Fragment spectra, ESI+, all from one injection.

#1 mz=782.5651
678.3137|572
673.1213|541
600.4948|623 C36H67NNaO4+ (C6H15O4P lost)
457.7462|568
393.2283|541
337.2044|903
319.1932|1716 C22H25NO+•
146.9817|9999 C2H5NaO4P+
95.0855|984 C7H11+
86.0964|4091 C5H12N+
Likely the lipid PC O-34:2;O (C42H82NO8P, [M+Na]+). Elutes at 7.4 min.

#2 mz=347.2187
347.2187|9999 C19H32NaO4+ (precursor)
329.2081|6684 C19H30NaO3+ (H2O lost)
227.9878|800
64.0097|488
Ion formula probably C19H32NaO4+. This scan alone may not settle the call. Elutes at 7.4 min.

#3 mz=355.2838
263.2366|7177 C18H31O+ (C3H8O3 lost)
245.2261|7831 C18H29+ (C3H10O4 lost)
123.1167|4465 C9H15+
121.1011|5566 C9H13+
109.1011|6474 C8H13+
95.0855|9999 C7H11+
83.0856|5288 C6H11+
81.0700|9691 C6H9+
69.0702|4917 C5H9+
67.0545|4975 C5H7+
Likely formula C21H38O4 ([M+H]+, ion C21H39O4+). Elutes at 7.4 min.

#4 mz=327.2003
186.2209|1521
133.0857|4283 C6H13O3+ (*CCOCCOCCO)
130.1085|1187
115.0634|979
95.0161|1678
89.0599|9999 C4H9O2+ (*CCOCCO)
82.9247|1194
64.9485|958
62.0605|1931
C14H30O8, seen as [M+H]+; assigned to heptaethylene glycol, OCCOCCOCCOCCOCCOCCOCCO. Likely class: Organooxygen compounds. This scan alone may not settle the call. Elutes at 7.4 min.
Possible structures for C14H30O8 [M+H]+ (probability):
heptaethylene glycol, OCCOCCOCCOCCOCCOCCOCCO: 92%
other: 8%

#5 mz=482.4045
284.1776|228
283.1745|4211 C12H27O7+ (C13H29N lost)
239.1491|354
195.1225|361
177.1120|1688
133.0858|5781
89.0597|9999
Likely formula C25H52O7 ([M+NH4]+, ion C25H56NO7+). Elutes at 7.4 min.
Possible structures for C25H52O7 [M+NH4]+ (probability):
CCCCCCCCCCCCCOCCOCCOCCOCCOCCOCCO: 27%
CCCCCCCCCCCC(C)OCCOCCOCCOCCOCCOCCO (in silico): 8%
other: 65%

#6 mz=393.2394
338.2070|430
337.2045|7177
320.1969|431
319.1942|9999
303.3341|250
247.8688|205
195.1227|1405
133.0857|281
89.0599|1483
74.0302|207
Composition C21H38KO4+; not identified further. Another ion of the same compound would help confirm this. Much of the strong signal is not assigned to this ion. Elutes at 7.4 min.

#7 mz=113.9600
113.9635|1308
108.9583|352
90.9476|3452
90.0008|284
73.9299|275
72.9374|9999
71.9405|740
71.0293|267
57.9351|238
Likely inorganic or metal-containing ion. Elutes at 7.4 min.

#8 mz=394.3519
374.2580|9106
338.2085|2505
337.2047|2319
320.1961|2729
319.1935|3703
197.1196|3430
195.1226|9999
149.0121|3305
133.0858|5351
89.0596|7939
Composition C21H48NO5+; not identified further. This scan alone may not settle the call. Elutes at 7.5 min.

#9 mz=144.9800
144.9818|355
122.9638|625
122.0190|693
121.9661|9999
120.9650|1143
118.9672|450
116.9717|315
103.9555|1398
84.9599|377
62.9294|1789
Likely inorganic or metal-containing ion. Elutes at 7.5 min.

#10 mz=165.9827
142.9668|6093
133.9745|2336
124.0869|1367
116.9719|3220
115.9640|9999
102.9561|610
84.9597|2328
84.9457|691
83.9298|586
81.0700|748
Likely inorganic or metal-containing ion. Elutes at 7.5 min.

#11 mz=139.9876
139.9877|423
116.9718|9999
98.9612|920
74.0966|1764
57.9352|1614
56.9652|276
Likely inorganic or metal-containing ion. This scan alone may not settle the call. Elutes at 7.5 min.

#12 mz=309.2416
285.1728|3930
277.2154|4541 C18H29O2+ (CH4O lost)
179.1429|9999 C12H19O+ (C7H14O2 lost)
135.1166|3481 C10H15+ (C9H18O3 lost)
121.1009|3188 C9H13+ (C10H20O3 lost)
99.0804|5092 C6H11O+
95.0854|2695 C7H11+
93.0699|3711 C7H9+
81.0699|2971 C6H9+
71.0857|5912 C5H11+
Tentatively the lipid FA 18:3;O methyl ester (C19H32O3, [M+H]+). Elutes at 7.5 min.

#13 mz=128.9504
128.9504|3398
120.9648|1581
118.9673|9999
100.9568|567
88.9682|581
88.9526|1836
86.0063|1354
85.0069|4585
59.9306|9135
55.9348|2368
Likely inorganic or metal-containing ion. Elutes at 7.5 min.

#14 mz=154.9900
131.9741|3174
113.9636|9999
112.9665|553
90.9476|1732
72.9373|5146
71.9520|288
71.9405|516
Likely inorganic or metal-containing ion. Elutes at 7.5 min.

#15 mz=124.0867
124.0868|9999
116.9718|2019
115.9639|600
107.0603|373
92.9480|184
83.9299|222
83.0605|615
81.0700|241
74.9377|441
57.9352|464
Likely inorganic or metal-containing ion. Elutes at 7.5 min.

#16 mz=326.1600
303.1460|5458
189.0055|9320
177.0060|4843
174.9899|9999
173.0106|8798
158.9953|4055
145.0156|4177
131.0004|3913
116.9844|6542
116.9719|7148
Ion formula probably C16H24NO6+. The call may need more than this one scan. Much of the strong signal is not assigned to this ion. Elutes at 7.5 min.

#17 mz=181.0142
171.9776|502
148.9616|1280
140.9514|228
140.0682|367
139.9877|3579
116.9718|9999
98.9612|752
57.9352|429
Likely inorganic or metal-containing ion. Elutes at 7.5 min.

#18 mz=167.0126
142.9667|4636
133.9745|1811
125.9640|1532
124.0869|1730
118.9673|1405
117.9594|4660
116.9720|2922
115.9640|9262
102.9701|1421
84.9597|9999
Likely inorganic or metal-containing ion. Elutes at 7.6 min.

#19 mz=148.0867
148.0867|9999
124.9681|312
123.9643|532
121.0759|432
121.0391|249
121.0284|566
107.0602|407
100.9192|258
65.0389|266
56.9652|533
Composition C8H10N3+; not identified further. This scan alone may not settle the call. Elutes at 7.6 min.

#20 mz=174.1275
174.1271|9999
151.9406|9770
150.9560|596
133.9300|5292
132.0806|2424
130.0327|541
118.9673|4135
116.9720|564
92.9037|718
Ion formula probably C12H16N+. This scan alone may not settle the call. Much of the strong signal is not assigned to this ion. Elutes at 7.6 min.

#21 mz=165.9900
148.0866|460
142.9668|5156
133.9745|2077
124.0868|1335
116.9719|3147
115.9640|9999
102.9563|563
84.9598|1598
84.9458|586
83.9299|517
Likely inorganic or metal-containing ion. Elutes at 7.6 min.

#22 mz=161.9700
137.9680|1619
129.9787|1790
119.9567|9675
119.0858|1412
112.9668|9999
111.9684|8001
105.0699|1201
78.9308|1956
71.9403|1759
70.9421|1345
Likely inorganic or metal-containing ion. Elutes at 7.6 min.

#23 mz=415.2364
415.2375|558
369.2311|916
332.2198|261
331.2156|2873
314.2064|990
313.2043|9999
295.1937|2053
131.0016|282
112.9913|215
Candidate ion formulas, none certain: C19H35N4O4S+, score 0.42. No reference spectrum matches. Elutes at 7.6 min.

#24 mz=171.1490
171.1492|9999 C9H19N2O+ (precursor)
149.0120|3676
148.9770|2181
139.9879|1149
131.0012|1687
116.9718|4555
89.0709|9252 C3H9N2O+ (C6H10 lost)
83.0857|1669 C6H11+ (C3H8N2O lost)
72.0446|6469 C3H6NO+ (C6H13N lost)
56.9652|2033
Likely formula C9H18N2O ([M+H]+, ion C9H19N2O+). This scan alone may not settle the call. Elutes at 7.6 min.

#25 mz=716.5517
559.0168|244
282.1134|229
269.2900|238
177.1119|1639 C8H17O4+
138.8636|243
133.0858|6015 C6H13O3+
89.0597|9999 C4H9O2+
87.0441|452 C4H7O2+
Likely formula C36H74O12 ([M+NH4]+, ion C36H78NO12+). Likely class: Organooxygen compounds. Elutes at 7.6 min.
Possible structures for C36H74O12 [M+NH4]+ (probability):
CCCCCCCCCCCCCCOCCOCCOCCOCCOCCOCCOCCOCCOCCOCCOCCO: 46%
other: 54%

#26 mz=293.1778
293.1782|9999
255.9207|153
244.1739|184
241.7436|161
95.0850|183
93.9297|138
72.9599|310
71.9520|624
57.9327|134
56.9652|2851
Likely inorganic or metal-containing ion. Elutes at 7.7 min.

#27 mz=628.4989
415.2535|917 C18H39O10+
177.1119|1600 C8H17O4+
133.0858|6367 C6H13O3+
89.0597|9999 C4H9O2+
87.0441|502 C4H7O2+
Tentatively CCCCCCCCCCCCCCOCCOCCOCCOCCOCCOCCOCCOCCOCCO or a related isomer (C32H66O10, [M+NH4]+). Likely class: Organooxygen compounds. Elutes at 7.7 min.
Possible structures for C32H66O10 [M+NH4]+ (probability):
CCCCCCCCCCCCCCOCCOCCOCCOCCOCCOCCOCCOCCOCCO: 66%
other: 34%

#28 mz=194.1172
194.1174|9999 C11H16NO2+ (precursor)
148.9769|179
135.0439|6533 C8H7O2+ (C3H9N lost)
130.9997|162
112.9784|154
112.9667|743
111.9683|362
107.0492|310 C7H7O+ (C4H9NO lost)
71.9521|369
58.0655|1966 C3H8N+ (C8H8O2 lost)
Tentatively (4-carboxyphenyl)methyl-trimethylazanium, C[N+](C)(C)Cc1ccc(C(=O)O)cc1 (C11H16NO2, [M]+). Elutes at 7.7 min.
Possible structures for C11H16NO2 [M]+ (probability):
(4-carboxyphenyl)methyl-trimethylazanium, C[N+](C)(C)Cc1ccc(C(=O)O)cc1: 56%
(3-carboxyphenyl)methyl-trimethylazanium, C[N+](C)(C)Cc1cccc(C(=O)O)c1: 6%
other: 38%

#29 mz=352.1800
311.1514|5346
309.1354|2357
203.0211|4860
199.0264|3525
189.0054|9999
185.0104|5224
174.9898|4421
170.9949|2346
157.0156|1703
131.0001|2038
Likely metal adduct ion. Elutes at 7.7 min.

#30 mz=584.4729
371.2271|1487 C16H35O9+
283.1749|216
177.1120|1562 C8H17O4+
133.0858|5878 C6H13O3+
90.0629|227
89.0597|9999 C4H9O2+
87.0441|414 C4H7O2+
Tentatively CCCCCCCCCCCCCCOCCOCCOCCOCCOCCOCCOCCOCCO or a related isomer (C30H62O9, [M+NH4]+). Likely class: Organooxygen compounds. Elutes at 7.7 min.
Possible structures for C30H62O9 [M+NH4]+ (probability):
CCCCCCCCCCCCCCOCCOCCOCCOCCOCCOCCOCCOCCO: 60%
other: 40%

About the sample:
Species: Mus musculus
MS platform: Q Exactive
Preparation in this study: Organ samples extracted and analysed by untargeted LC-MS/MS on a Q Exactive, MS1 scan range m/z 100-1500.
Run details: sex: female
Project: ABX 3D Mouse Plates 22-28
Keywords: 3DMouse
